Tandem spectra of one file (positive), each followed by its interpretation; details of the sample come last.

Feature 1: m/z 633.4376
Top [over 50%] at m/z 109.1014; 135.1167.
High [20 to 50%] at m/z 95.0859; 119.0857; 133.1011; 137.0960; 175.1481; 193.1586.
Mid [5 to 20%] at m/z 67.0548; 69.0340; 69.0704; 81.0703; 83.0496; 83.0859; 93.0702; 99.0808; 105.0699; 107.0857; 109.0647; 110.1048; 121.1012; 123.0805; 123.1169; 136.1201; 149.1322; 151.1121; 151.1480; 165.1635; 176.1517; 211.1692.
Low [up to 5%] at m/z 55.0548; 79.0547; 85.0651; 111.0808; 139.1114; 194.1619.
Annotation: Fragments with one fitting formula: 165.1635 C12H21+, 151.1480 C11H19+, 151.1121 C10H15O+, 149.1322 C11H17+, 123.1169 C9H15+, 123.0805 C8H11O+, 119.0857 C9H11+, 109.1014 C8H13+, 107.0857 C8H11+, 105.0699 C8H9+, 99.0808 C6H11O+, 95.0859 C7H11+, 93.0702 C7H9+, 83.0859 C6H11+, 83.0496 C5H7O+, 81.0703 C6H9+, 69.0704 C5H9+, 69.0340 C4H5O+, 67.0548 C5H7+. Retention time: 7.3 min.

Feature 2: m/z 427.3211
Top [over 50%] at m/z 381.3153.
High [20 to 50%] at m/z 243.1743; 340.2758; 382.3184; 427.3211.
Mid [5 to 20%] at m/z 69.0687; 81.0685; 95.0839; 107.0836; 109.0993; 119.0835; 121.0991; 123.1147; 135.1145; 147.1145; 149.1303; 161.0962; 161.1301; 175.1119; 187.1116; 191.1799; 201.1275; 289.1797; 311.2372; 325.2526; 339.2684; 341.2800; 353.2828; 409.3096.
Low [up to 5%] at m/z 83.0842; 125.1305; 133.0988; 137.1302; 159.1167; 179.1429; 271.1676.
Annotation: Unknown. Retention time: 7.4 min.

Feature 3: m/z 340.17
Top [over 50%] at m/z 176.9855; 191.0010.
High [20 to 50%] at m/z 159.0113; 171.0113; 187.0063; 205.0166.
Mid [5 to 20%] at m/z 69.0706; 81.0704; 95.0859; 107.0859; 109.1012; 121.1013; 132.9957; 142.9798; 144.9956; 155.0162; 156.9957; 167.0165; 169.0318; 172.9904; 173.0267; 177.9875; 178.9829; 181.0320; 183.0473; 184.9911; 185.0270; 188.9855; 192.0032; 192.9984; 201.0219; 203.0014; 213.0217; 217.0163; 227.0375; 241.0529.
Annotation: Fragments with one fitting formula: 109.1012 C8H13+, 107.0859 C8H11+, 95.0859 C7H11+, 81.0704 C6H9+, 69.0706 C5H9+. Retention time: 7.4 min.

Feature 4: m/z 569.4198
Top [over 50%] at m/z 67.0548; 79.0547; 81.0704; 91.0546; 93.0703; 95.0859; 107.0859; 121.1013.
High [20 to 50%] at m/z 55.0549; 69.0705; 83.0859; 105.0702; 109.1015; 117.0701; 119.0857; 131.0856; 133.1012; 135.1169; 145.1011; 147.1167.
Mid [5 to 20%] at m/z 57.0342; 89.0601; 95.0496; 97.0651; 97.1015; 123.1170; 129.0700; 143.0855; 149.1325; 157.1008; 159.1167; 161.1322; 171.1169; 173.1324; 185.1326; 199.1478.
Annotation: Fragments with one fitting formula: 173.1324 C13H17+, 171.1169 C13H15+, 161.1322 C12H17+, 159.1167 C12H15+, 157.1008 C12H13+, 149.1325 C11H17+, 143.0855 C11H11+, 131.0856 C10H11+, 129.0700 C10H9+, 123.1170 C9H15+, 119.0857 C9H11+, 117.0701 C9H9+, 109.1015 C8H13+, 107.0859 C8H11+, 105.0702 C8H9+, 97.1015 C7H13+, 97.0651 C6H9O+, 95.0859 C7H11+, 95.0496 C6H7O+, 93.0703 C7H9+, 91.0546 C7H7+, 89.0601 C4H9O2+, 83.0859 C6H11+, 81.0704 C6H9+, 79.0547 C6H7+, 69.0705 C5H9+, 67.0548 C5H7+, 57.0342 C3H5O+, 55.0549 C4H7+. Often a marker: 91.0546 (benzyl or tropylium); isomers are possible. Retention time: 7.5 min.

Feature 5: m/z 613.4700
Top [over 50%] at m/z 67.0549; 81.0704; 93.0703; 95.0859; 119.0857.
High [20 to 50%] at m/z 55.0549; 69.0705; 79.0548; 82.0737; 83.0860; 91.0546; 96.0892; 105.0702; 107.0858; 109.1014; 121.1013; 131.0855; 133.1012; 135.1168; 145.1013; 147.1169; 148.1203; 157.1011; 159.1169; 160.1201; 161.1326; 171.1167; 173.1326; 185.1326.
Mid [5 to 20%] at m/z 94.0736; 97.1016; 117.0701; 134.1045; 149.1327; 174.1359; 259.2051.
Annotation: Fragments with one fitting formula: 173.1326 C13H17+, 171.1167 C13H15+, 161.1326 C12H17+, 159.1169 C12H15+, 157.1011 C12H13+, 149.1327 C11H17+, 131.0855 C10H11+, 119.0857 C9H11+, 117.0701 C9H9+, 109.1014 C8H13+, 107.0858 C8H11+, 105.0702 C8H9+, 97.1016 C7H13+, 95.0859 C7H11+, 93.0703 C7H9+, 91.0546 C7H7+, 83.0860 C6H11+, 81.0704 C6H9+, 79.0548 C6H7+, 69.0705 C5H9+, 67.0549 C5H7+, 55.0549 C4H7+. Often a marker: 91.0546 (benzyl or tropylium); isomers are possible. Retention time: 7.5 min.

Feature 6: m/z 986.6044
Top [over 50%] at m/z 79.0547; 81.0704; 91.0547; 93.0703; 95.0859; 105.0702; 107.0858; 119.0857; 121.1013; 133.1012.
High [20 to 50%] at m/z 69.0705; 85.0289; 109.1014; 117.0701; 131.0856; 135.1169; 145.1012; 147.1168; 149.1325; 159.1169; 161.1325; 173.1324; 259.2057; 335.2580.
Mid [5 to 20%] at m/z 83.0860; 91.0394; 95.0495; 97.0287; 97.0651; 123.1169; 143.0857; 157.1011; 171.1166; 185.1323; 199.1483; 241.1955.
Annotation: Fragments with one fitting formula: 173.1324 C13H17+, 171.1166 C13H15+, 161.1325 C12H17+, 159.1169 C12H15+, 157.1011 C12H13+, 149.1325 C11H17+, 143.0857 C11H11+, 131.0856 C10H11+, 123.1169 C9H15+, 119.0857 C9H11+, 117.0701 C9H9+, 109.1014 C8H13+, 107.0858 C8H11+, 105.0702 C8H9+, 97.0651 C6H9O+, 97.0287 C5H5O2+, 95.0859 C7H11+, 95.0495 C6H7O+, 93.0703 C7H9+, 91.0547 C7H7+, 91.0394 C3H7O3+, 85.0289 C4H5O2+, 83.0860 C6H11+, 81.0704 C6H9+, 79.0547 C6H7+, 69.0705 C5H9+. Often a marker: 91.0547 (benzyl or tropylium); isomers are possible. Retention time: 7.5 min.

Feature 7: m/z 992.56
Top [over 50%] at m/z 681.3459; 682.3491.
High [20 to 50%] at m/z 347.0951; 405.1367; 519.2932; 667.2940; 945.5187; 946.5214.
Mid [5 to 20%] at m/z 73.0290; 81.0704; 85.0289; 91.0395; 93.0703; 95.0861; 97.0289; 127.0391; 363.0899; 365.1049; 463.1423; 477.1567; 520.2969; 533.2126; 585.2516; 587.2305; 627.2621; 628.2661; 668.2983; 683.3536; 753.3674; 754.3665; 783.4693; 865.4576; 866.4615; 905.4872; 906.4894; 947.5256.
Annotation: Fragments with one fitting formula: 127.0391 C6H7O3+, 97.0289 C5H5O2+, 95.0861 C7H11+, 93.0703 C7H9+, 91.0395 C3H7O3+, 85.0289 C4H5O2+, 81.0704 C6H9+, 73.0290 C3H5O2+. Retention time: 7.5 min.

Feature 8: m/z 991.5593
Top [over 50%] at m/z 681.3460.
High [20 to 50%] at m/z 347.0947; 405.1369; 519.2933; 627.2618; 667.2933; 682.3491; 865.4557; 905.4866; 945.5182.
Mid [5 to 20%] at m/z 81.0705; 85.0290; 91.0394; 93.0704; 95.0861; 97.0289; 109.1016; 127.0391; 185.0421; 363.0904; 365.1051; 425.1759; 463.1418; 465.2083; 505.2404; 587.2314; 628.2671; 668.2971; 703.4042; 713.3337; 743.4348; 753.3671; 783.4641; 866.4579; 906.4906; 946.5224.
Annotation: Fragments with one fitting formula: 127.0391 C6H7O3+, 109.1016 C8H13+, 97.0289 C5H5O2+, 95.0861 C7H11+, 93.0704 C7H9+, 91.0394 C3H7O3+, 85.0290 C4H5O2+, 81.0705 C6H9+. Retention time: 7.5 min.

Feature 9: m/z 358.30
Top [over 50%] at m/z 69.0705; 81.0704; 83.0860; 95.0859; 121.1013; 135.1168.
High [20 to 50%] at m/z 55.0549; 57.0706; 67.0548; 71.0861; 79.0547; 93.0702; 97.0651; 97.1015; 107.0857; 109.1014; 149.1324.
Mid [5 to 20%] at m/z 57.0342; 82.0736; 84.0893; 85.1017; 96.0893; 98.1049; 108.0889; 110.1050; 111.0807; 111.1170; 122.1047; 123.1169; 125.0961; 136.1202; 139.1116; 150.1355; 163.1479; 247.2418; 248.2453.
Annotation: Fragments with one fitting formula: 149.1324 C11H17+, 125.0961 C8H13O+, 123.1169 C9H15+, 111.1170 C8H15+, 111.0807 C7H11O+, 109.1014 C8H13+, 107.0857 C8H11+, 97.1015 C7H13+, 97.0651 C6H9O+, 95.0859 C7H11+, 93.0702 C7H9+, 85.1017 C6H13+, 83.0860 C6H11+, 81.0704 C6H9+, 79.0547 C6H7+, 71.0861 C5H11+, 69.0705 C5H9+, 67.0548 C5H7+, 57.0706 C4H9+, 57.0342 C3H5O+, 55.0549 C4H7+. Retention time: 7.5 min.

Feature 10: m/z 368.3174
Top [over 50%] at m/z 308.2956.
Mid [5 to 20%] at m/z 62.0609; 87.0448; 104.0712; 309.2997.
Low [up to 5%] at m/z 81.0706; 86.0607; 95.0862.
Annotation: Fragments with one fitting formula: 104.0712 C4H10NO2+, 87.0448 C4H7O2+. Retention time: 7.5 min.

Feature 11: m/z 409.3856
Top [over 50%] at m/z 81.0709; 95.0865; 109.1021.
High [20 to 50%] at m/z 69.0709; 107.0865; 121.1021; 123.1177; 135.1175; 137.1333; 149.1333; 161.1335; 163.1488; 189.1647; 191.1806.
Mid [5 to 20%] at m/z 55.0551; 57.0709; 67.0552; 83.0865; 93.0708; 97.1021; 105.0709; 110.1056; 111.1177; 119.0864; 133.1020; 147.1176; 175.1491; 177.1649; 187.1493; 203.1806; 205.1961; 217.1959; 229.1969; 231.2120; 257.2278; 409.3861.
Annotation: Fragments with one fitting formula: 163.1488 C12H19+, 149.1333 C11H17+, 137.1333 C10H17+, 123.1177 C9H15+, 119.0864 C9H11+, 111.1177 C8H15+, 109.1021 C8H13+, 97.1021 C7H13+, 93.0708 C7H9+. Retention time: 7.6 min.

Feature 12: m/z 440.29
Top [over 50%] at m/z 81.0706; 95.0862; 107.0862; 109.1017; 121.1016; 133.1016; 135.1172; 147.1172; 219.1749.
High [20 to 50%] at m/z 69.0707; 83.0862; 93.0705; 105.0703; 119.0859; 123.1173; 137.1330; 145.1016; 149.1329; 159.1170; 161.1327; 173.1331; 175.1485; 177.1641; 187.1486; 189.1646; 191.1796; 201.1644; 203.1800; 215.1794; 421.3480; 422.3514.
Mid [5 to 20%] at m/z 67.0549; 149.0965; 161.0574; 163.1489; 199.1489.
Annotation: Fragments with one fitting formula: 173.1331 C13H17+, 163.1489 C12H19+, 161.1327 C12H17+, 159.1170 C12H15+, 149.1329 C11H17+, 149.0965 C10H13O+, 137.1330 C10H17+, 123.1173 C9H15+, 119.0859 C9H11+, 109.1017 C8H13+, 107.0862 C8H11+, 105.0703 C8H9+, 95.0862 C7H11+, 93.0705 C7H9+, 83.0862 C6H11+, 81.0706 C6H9+, 69.0707 C5H9+, 67.0549 C5H7+. Retention time: 7.6 min.

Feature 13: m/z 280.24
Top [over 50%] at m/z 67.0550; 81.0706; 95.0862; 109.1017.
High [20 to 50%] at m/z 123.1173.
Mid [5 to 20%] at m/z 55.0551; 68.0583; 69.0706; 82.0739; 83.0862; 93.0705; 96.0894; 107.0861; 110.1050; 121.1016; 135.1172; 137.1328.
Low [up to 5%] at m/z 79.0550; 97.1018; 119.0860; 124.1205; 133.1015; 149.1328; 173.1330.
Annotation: Fragments with one fitting formula: 137.1328 C10H17+, 123.1173 C9H15+, 109.1017 C8H13+, 107.0861 C8H11+, 95.0862 C7H11+, 93.0705 C7H9+, 83.0862 C6H11+, 81.0706 C6H9+, 69.0706 C5H9+, 67.0550 C5H7+. Retention time: 7.6 min.

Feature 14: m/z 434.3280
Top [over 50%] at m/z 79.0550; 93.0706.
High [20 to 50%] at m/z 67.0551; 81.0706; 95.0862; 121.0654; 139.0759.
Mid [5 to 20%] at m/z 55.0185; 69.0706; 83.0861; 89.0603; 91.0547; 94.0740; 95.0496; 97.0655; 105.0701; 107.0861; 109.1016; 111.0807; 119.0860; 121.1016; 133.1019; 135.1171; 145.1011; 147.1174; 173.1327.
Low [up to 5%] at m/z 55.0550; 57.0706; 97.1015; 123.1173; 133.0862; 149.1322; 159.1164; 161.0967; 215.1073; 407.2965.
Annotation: Fragments with one fitting formula: 173.1327 C13H17+, 139.0759 C8H11O2+, 121.0654 C8H9O+, 119.0860 C9H11+, 111.0807 C7H11O+, 109.1016 C8H13+, 107.0861 C8H11+, 105.0701 C8H9+, 97.0655 C6H9O+, 95.0862 C7H11+, 95.0496 C6H7O+, 93.0706 C7H9+, 91.0547 C7H7+, 89.0603 C4H9O2+, 83.0861 C6H11+, 81.0706 C6H9+, 79.0550 C6H7+, 69.0706 C5H9+, 67.0551 C5H7+, 55.0185 C3H3O+. Often a marker: 91.0547 (benzyl or tropylium), 89.0603 (polyethylene glycol unit); isomers are possible. Retention time: 7.6 min.

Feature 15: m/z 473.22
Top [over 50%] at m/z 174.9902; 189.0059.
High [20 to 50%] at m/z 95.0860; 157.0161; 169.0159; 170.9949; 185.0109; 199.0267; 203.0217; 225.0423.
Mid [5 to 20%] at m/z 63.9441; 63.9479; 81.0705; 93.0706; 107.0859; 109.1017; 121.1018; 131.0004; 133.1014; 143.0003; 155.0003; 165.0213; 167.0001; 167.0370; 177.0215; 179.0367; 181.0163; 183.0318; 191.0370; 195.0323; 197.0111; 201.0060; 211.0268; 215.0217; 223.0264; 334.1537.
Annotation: Fragments with one fitting formula: 109.1017 C8H13+, 107.0859 C8H11+, 95.0860 C7H11+, 93.0706 C7H9+, 81.0705 C6H9+. Retention time: 7.6 min.

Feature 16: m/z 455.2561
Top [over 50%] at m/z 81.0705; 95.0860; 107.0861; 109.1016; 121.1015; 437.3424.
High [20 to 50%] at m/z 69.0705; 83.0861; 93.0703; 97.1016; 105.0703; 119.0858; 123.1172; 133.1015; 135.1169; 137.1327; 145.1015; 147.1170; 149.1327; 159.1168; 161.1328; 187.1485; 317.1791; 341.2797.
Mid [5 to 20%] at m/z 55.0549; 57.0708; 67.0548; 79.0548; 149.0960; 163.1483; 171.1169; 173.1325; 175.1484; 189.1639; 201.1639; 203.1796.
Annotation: Fragments with one fitting formula: 173.1325 C13H17+, 171.1169 C13H15+, 163.1483 C12H19+, 161.1328 C12H17+, 159.1168 C12H15+, 149.1327 C11H17+, 137.1327 C10H17+, 123.1172 C9H15+, 119.0858 C9H11+, 109.1016 C8H13+, 107.0861 C8H11+, 105.0703 C8H9+, 97.1016 C7H13+, 95.0860 C7H11+, 93.0703 C7H9+, 83.0861 C6H11+, 81.0705 C6H9+, 79.0548 C6H7+, 69.0705 C5H9+, 67.0548 C5H7+, 55.0549 C4H7+. Retention time: 7.6 min.

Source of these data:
Source: Euphorbiaceae
Instrument: Q-Exactive Plus
Preparation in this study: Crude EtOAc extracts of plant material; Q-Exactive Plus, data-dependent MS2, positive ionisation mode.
Method: Q-Exactive Plus, ddMS2, positive mode
Setting: New Caledonia
Extract: ethyl acetate
Material: plant crude extract
Title: New Caledonian Euphorbiaceae part1
MassIVE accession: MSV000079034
